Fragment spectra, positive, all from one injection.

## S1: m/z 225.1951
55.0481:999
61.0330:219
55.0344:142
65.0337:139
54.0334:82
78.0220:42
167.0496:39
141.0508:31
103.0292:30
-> Composition C13H25N2O+; not identified further. A better scan would help confirm this. Much of the strong signal is not assigned to this ion. Eluted at 122 s.

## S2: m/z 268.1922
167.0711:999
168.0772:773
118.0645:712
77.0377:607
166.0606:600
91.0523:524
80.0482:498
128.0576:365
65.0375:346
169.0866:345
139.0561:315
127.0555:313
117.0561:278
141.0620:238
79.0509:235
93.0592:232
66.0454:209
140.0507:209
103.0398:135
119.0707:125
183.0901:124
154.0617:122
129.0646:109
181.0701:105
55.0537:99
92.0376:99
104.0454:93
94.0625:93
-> Fragments with one fitting formula: 55.0537 C4H7+. Candidate ion formulas, none certain: C15H26NO3+, score 0.26. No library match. Eluted at 119 s.

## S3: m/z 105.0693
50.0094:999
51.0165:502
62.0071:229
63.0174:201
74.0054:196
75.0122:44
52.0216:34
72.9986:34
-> Composition C8H9+; not identified further. Much of the strong signal is not assigned to this ion. Eluted at 120 s.

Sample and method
Organism or sample type: Antarctic bacteria
Mass spectrometer: Agilent QTOF
Preparation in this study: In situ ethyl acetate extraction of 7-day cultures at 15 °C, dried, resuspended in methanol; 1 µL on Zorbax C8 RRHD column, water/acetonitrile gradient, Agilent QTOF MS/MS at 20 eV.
Medium: CGA
Study: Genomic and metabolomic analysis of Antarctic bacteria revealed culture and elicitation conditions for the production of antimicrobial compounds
Tags: Metabolome, Antarctic, Bacteria
Accession: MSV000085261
